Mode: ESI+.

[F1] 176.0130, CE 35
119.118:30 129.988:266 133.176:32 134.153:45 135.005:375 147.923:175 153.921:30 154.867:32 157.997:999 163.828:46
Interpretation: Likely inorganic or metal-containing ion. This scan alone may not settle the call. The spectrum may be mixed. Elutes at 380 s.

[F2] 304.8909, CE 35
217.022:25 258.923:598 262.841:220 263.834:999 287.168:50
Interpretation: Likely inorganic or metal-containing ion. Elutes at 381 s.

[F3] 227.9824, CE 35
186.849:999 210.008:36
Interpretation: Likely inorganic or metal-containing ion. This scan alone may not settle the call. Elutes at 385 s.

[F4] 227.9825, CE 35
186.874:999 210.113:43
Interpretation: Likely inorganic or metal-containing ion. Elutes at 388 s.

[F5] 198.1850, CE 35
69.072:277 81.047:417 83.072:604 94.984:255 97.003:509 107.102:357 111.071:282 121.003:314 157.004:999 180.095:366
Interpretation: Ion formula probably C12H24NO+. Some main peaks are unassigned, so the spectrum may be mixed. Elutes at 396 s.

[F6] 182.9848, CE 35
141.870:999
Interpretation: Likely inorganic or metal-containing ion. This scan alone may not settle the call. Elutes at 396 s.

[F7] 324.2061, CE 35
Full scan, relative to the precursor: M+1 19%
212.081:42[C12H10N3O+] 213.065:22 268.153:664 269.153:999[C16H19N3O+•] 307.225:35
Interpretation: Ion formula probably C20H26N3O+. Elutes at 396 s.

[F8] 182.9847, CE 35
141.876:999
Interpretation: Likely inorganic or metal-containing ion. This scan alone may not settle the call. The spectrum may be mixed. Elutes at 398 s.

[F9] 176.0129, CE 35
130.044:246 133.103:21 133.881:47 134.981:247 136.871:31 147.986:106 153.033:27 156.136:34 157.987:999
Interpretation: Likely inorganic or metal-containing ion. Elutes at 401 s.

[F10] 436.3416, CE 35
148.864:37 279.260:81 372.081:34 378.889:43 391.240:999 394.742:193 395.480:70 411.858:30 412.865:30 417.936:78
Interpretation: Ion formula probably C26H46NO4+. Some main peaks are unassigned, so the spectrum may be mixed. Elutes at 405 s.

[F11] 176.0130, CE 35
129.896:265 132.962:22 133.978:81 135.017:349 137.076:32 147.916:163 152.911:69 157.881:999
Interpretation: Likely inorganic or metal-containing ion. The spectrum may be mixed. Elutes at 406 s.

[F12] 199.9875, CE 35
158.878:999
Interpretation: Likely inorganic or metal-containing ion. This scan alone may not settle the call. Elutes at 407 s.

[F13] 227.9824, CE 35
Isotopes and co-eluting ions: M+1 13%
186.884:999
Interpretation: Likely inorganic or metal-containing ion. This scan alone may not settle the call. Elutes at 410 s.

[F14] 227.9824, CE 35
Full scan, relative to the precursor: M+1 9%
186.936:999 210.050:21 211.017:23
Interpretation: Likely inorganic or metal-containing ion. This scan alone may not settle the call. Elutes at 412 s.

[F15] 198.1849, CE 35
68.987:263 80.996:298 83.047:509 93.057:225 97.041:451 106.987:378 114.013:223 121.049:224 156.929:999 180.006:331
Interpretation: Ion formula probably C12H24NO+. Some main peaks are unassigned, so the spectrum may be mixed. Elutes at 416 s.

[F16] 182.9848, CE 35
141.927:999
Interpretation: Likely inorganic or metal-containing ion. This scan alone may not settle the call. The spectrum may be mixed. Elutes at 423 s.

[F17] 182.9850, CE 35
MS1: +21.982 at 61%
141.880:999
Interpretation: Likely inorganic or metal-containing ion. This scan alone may not settle the call. Elutes at 426 s.

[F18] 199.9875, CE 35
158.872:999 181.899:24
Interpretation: Likely inorganic or metal-containing ion. Elutes at 432 s.

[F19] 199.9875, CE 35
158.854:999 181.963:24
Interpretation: Likely inorganic or metal-containing ion. This scan alone may not settle the call. Elutes at 437 s.

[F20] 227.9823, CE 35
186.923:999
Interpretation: Likely inorganic or metal-containing ion. This scan alone may not settle the call. Elutes at 437 s.

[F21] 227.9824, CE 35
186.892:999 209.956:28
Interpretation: Likely inorganic or metal-containing ion. This scan alone may not settle the call. Elutes at 439 s.

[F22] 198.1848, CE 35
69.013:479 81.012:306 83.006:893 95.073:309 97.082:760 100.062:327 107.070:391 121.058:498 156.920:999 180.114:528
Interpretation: Ion formula probably C12H24NO+. Some main peaks are unassigned, so the spectrum may be mixed. Elutes at 441 s.

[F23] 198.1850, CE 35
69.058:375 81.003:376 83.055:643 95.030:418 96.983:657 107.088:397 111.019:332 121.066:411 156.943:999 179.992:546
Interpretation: Ion formula probably C12H24NO+. This scan alone may not settle the call. Some main peaks are unassigned, so the spectrum may be mixed. Elutes at 443 s.

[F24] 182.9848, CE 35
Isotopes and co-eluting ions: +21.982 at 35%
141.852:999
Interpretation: Likely inorganic or metal-containing ion. This scan alone may not settle the call. Elutes at 448 s.

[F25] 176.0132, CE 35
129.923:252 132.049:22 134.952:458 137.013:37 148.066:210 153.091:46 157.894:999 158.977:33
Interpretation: Likely inorganic or metal-containing ion. Elutes at 451 s.

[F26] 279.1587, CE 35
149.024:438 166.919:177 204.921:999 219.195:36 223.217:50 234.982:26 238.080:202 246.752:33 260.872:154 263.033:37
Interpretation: Ion formula probably C16H23O4+. Some main peaks are unassigned, so the spectrum may be mixed. Elutes at 455 s.

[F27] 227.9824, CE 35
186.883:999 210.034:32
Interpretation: Likely inorganic or metal-containing ion. This scan alone may not settle the call. Elutes at 460 s.

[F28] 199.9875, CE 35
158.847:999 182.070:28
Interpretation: Likely inorganic or metal-containing ion. This scan alone may not settle the call. Elutes at 462 s.

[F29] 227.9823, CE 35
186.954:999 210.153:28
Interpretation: Likely inorganic or metal-containing ion. This scan alone may not settle the call. Elutes at 462 s.

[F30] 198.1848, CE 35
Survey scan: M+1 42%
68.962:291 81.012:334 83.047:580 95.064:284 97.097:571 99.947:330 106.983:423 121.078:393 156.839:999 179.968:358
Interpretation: No annotation. Elutes at 466 s.

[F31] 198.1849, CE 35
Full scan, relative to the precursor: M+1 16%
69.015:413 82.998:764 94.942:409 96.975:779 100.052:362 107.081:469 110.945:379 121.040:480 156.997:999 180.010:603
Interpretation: Ion formula probably C12H24NO+. Some main peaks are unassigned, so the spectrum may be mixed. Elutes at 471 s.

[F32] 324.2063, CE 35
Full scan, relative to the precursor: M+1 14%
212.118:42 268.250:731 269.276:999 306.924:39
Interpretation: Ion formula probably C20H26N3O+. This scan alone may not settle the call. Some main peaks are unassigned, so the spectrum may be mixed. Elutes at 471 s.

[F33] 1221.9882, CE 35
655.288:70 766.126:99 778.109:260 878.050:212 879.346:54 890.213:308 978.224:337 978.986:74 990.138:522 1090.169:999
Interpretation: Ion formula probably C75H134N2O8P+. Some main peaks are unassigned, so the spectrum may be mixed. Elutes at 474 s.

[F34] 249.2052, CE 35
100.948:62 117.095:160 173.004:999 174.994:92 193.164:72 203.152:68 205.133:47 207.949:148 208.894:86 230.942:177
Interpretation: Likely inorganic or metal-containing ion. This scan alone may not settle the call. Elutes at 476 s.

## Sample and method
Instrument: LTQ-FT (Thermo Fisher Scientific)
Sample: a blank or control run
Dataset: LC-MS analysis of parsley
